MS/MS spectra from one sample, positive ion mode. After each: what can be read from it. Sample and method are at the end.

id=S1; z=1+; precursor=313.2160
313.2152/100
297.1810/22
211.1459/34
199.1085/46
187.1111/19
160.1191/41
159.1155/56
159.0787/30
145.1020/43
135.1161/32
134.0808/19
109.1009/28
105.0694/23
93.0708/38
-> Ion formula probably C21H29O2+. RT 440 s.

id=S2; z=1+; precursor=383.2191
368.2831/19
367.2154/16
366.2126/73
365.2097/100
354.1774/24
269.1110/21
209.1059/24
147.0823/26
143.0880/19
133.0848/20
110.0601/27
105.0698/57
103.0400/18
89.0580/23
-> Ion formula probably C22H32NaO4+. RT 394 s.

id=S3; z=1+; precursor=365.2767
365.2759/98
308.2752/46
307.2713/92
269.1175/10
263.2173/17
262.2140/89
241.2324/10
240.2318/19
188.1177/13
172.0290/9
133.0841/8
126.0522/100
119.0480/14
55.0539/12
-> [M+Na]+ of C19H38N2O3; a weak lead is Lauramidopropyl betaine, CCCCCCCCCCCC(=O)NCCC[N+](C)(C)CC(=O)[O-] or something close to it. A better scan would help confirm this. Estimated probability 0.58. RT 373 s.
Structure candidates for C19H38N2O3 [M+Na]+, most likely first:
Lauramidopropyl betaine, CCCCCCCCCCCC(=O)NCCC[N+](C)(C)CC(=O)[O-] (0.58)
other (0.42)
Fragment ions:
365.2759: precursor
307.2713: C17H36N2NaO+ loss of C2H2O2
262.2140: C15H29NNaO+
240.2318: C15H30NO+
126.0522: C4H9NNaO2+
55.0539: C4H7+

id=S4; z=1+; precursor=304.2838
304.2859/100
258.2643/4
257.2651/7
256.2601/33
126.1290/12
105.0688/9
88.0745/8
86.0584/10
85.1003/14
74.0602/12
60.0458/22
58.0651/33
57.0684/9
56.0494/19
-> Ion formula probably C17H38NO3+. A better scan would help confirm this. RT 424 s.

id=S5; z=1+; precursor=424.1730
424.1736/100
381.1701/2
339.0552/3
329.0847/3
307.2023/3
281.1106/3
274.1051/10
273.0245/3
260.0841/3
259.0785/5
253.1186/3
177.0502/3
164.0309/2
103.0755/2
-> Small ions: 103.0755 C5H11O2+. RT 396 s.

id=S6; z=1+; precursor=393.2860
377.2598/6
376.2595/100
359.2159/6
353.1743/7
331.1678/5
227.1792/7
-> Ion formula probably C21H37N4O3+. Estimated probability 0.81. RT 420 s.
Fragment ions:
376.2595: C21H34N3O3+ loss of NH3
227.1792: C17H23+

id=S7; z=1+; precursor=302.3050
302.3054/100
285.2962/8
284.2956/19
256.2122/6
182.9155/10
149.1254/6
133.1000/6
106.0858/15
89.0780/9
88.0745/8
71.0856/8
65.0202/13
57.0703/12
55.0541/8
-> Ion formula probably C18H40NO2+. RT 454 s.

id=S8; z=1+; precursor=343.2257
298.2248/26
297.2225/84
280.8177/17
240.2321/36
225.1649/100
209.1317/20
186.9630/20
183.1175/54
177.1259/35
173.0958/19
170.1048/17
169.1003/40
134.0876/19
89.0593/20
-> Composition C22H31O3+; not identified further. A better scan would help confirm this. RT 395 s.

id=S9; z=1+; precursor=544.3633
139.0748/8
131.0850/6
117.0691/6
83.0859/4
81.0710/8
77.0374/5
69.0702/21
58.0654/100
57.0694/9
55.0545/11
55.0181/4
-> Ion formula probably C32H50NO6+. A better scan would help confirm this. Estimated probability 0.69. RT 464 s.
Structure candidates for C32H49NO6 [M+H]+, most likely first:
CC(C)C(C)C=CC(C)C1CCC2=C3C(O)C4OC45CC(OC(=O)C(C)(C)N)CCC5(C)C3CCC21C(=O)O (0.28)
other (0.72)
Fragment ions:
139.0748: C8H11O2+
131.0850: C10H11+
117.0691: C9H9+
83.0859: C6H11+
69.0702: C5H9+
58.0654: C3H8N+
57.0694: C4H9+
55.0545: C4H7+
55.0181: C3H3O+

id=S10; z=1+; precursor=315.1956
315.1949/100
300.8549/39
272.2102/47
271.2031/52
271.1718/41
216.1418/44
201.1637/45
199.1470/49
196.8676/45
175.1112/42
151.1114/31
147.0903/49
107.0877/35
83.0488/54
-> Composition C20H27O3+; not identified further. RT 398 s.

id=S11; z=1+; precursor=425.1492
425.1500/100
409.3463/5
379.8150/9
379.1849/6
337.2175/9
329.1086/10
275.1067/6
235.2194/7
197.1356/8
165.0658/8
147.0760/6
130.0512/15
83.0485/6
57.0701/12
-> Ion formula probably C19H31KO6P+. This ion alone may not settle the call. RT 444 s.

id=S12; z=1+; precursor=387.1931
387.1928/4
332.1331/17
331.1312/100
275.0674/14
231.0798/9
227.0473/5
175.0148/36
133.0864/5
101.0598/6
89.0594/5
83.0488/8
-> Ion formula probably C19H32O6P+. A better scan would help confirm this. Estimated probability 0.73. RT 445 s.
Structure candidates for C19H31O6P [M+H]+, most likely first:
CC(C)(C)c1ccc(OP2(=O)OCC(CO)(CO)CO2)c(C(C)(C)C)c1 (in silico) (0.11)
other (0.89)
Fragment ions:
387.1928: precursor
331.1312: C15H24O6P+ loss of C4H8
275.0674: C11H16O6P+
227.0473: C10H12O4P+
175.0148: C6H8O4P+
133.0864: C6H13O3+
101.0598: C5H9O2+
89.0594: C4H9O2+
83.0488: C5H7O+

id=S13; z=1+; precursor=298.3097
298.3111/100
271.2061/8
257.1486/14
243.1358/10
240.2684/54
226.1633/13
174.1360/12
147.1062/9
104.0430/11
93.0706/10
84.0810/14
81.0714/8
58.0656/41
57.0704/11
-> Ion formula probably C19H40NO+. A better scan would help confirm this. RT 371 s.

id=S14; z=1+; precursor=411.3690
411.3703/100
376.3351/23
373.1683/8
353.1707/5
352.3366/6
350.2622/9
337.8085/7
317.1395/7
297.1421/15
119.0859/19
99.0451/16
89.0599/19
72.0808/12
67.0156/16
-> Small ions: 119.0859 C9H11+, 89.0599 C4H9O2+, 72.0808 C4H10N+. Often a marker: 89.0599 (polyethylene glycol unit); isomers are possible. RT 404 s.

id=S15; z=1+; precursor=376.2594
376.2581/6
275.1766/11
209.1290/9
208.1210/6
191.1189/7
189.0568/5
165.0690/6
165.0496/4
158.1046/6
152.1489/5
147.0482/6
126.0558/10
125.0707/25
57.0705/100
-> [M+H]+ of C21H33N3O3; best candidate, uncertain: CC(C)(C)C(=O)Nc1cc(NC(=O)C(C)(C)C)cc(NC(=O)C(C)(C)C)c1. Likely class: Benzene and substituted derivatives. Estimated probability 0.70. RT 421 s.
Structure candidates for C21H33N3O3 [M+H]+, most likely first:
CC(C)(C)C(=O)Nc1cc(NC(=O)C(C)(C)C)cc(NC(=O)C(C)(C)C)c1 (0.70)
other (0.30)
Fragment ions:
376.2581: precursor
209.1290: C11H17N2O2+
165.0690: C13H9+
126.0558: C6H8NO2+
125.0707: C6H9N2O+
57.0705: C4H9+

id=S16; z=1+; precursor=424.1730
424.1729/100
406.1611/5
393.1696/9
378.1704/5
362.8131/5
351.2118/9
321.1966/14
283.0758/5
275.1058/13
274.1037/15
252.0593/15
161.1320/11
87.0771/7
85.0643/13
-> Ion formula probably C22H27NNaO6+. RT 351 s.

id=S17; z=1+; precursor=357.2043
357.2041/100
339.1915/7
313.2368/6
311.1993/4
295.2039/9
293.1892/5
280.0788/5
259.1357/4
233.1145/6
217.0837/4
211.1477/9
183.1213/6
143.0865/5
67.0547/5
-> Ion C20H30NaO4+, likely [M+Na]+ of C20H30O4; structure open. RT 430 s.

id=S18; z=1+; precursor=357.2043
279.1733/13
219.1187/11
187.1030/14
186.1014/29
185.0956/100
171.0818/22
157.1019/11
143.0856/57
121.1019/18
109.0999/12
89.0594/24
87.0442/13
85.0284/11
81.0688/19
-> Ion C20H30NaO4+, likely [M+Na]+ of C20H30O4; structure open. Estimated probability 0.83. RT 453 s.
Fragment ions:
279.1733: C20H23O+ loss of H7NaO3
185.0956: C13H13O+
157.1019: C12H13+
143.0856: C11H11+
121.1019: C9H13+
87.0442: C4H7O2+
85.0284: C4H5O2+

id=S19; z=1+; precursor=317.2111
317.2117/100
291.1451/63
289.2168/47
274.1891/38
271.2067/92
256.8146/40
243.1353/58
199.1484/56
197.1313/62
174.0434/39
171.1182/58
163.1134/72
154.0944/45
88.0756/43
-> Losses from the precursor: CO to 289.2168. Small ions: 88.0756 C4H10NO+. RT 438 s.

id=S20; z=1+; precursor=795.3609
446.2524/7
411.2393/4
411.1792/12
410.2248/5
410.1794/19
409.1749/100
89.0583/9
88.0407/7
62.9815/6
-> Ion formula probably C38H62NaO12P2+. This ion alone may not settle the call. Estimated probability 0.73. RT 448 s.
Fragment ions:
411.2393: C17H42NaO5P2+

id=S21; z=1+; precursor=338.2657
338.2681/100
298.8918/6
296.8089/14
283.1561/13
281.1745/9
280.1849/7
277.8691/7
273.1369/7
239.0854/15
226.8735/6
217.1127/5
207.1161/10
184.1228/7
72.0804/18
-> Small ions: 72.0804 C4H10N+. RT 440 s.

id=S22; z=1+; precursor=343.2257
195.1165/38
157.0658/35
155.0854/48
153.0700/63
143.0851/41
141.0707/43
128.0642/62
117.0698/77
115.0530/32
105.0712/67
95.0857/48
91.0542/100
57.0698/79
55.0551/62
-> Composition C22H31O3+; not identified further. A better scan would help confirm this. Estimated probability 0.95. RT 372 s.
Fragment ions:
195.1165: C15H15+
155.0854: C12H11+
153.0700: C12H9+
143.0851: C11H11+
141.0707: C11H9+
117.0698: C9H9+
95.0857: C7H11+
91.0542: C7H7+
57.0698: C4H9+
55.0551: C4H7+

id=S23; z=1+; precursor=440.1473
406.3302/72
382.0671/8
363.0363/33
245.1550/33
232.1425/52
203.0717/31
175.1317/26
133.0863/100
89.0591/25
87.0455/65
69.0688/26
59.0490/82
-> Small ions: 133.0863 C6H13O3+, 59.0490 C3H7O+. Often a marker: 133.0863 (polyethylene glycol unit); isomers are possible. RT 401 s.

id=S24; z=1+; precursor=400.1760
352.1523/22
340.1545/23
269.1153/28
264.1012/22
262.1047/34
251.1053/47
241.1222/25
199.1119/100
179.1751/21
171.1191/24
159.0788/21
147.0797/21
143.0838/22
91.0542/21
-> Ion C22H26NO6+, likely [M+H]+ of C22H25NO6; structure open. RT 364 s.

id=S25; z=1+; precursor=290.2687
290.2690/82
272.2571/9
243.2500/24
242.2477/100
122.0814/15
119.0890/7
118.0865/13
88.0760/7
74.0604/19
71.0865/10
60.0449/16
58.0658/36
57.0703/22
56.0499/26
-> [M+H]+ of C16H35NO3; a weak lead is N,N-bis(2-hydroxyethyl)dodecan-1-amine oxide, CCCCCCCCCCCC[N+]([O-])(CCO)CCO or something close to it. Estimated probability 0.51. RT 384 s.
Structure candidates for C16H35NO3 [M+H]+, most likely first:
N,N-bis(2-hydroxyethyl)dodecan-1-amine oxide, CCCCCCCCCCCC[N+]([O-])(CCO)CCO (0.40)
other (0.60)
Fragment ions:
290.2690: precursor
242.2477: C15H32NO+ loss of CH4O2
122.0814: C4H12NO3+
118.0865: C5H12NO2+
88.0760: C4H10NO+
74.0604: C3H8NO+
60.0449: C2H6NO+
58.0658: C3H8N+
57.0703: C4H9+
56.0499: C3H6N+

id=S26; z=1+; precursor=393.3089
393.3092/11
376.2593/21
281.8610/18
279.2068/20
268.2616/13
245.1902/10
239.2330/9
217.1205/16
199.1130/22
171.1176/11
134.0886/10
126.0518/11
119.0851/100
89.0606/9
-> [M+Na]+ of C21H42N2O3; a weak lead is Myristamidopropyl betaine, CCCCCCCCCCCCCC(=O)NCCC[N+](C)(C)CC(=O)[O-] or something close to it. Likely class: Carboxylic acids and derivatives. A better scan would help confirm this. Estimated probability 0.69. RT 457 s.
Structure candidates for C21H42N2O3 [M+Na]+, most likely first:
Myristamidopropyl betaine, CCCCCCCCCCCCCC(=O)NCCC[N+](C)(C)CC(=O)[O-] (0.69)
other (0.31)
Fragment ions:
393.3092: precursor
171.1176: C13H15+
126.0518: C4H9NNaO2+
119.0851: C9H11+

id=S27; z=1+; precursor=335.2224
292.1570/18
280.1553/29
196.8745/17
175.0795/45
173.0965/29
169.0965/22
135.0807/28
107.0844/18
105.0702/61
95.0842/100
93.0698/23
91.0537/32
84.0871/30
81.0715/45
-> Ion C20H31O4+, likely [M+H]+ of C20H30O4; structure open. RT 433 s.

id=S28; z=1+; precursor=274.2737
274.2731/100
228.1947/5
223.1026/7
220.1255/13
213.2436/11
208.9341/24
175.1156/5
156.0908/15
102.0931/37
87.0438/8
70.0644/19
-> Ion formula probably C16H36NO2+. This ion alone may not settle the call. RT 403 s.

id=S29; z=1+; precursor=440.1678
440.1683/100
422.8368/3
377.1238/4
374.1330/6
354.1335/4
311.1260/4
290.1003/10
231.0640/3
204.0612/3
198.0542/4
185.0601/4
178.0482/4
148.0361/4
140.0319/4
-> Ion formula probably C22H27NNaO7+. A better scan would help confirm this. Estimated probability 0.73. RT 386 s.
Fragment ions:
440.1683: precursor
374.1330: C18H23NaO7+•
354.1335: C20H20NO5+ loss of C2H7NaO2
311.1260: C17H20NaO4+
290.1003: C13H17NNaO5+
198.0542: C12H8NO2+
185.0601: C12H9O2+
178.0482: C7H9NNaO3+
148.0361: C6H7NNaO2+
140.0319: C4H7NNaO3+

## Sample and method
Source: Tolypocladium inflatum
Acquired on: 6545 Q-TOF LC/MS
Preparation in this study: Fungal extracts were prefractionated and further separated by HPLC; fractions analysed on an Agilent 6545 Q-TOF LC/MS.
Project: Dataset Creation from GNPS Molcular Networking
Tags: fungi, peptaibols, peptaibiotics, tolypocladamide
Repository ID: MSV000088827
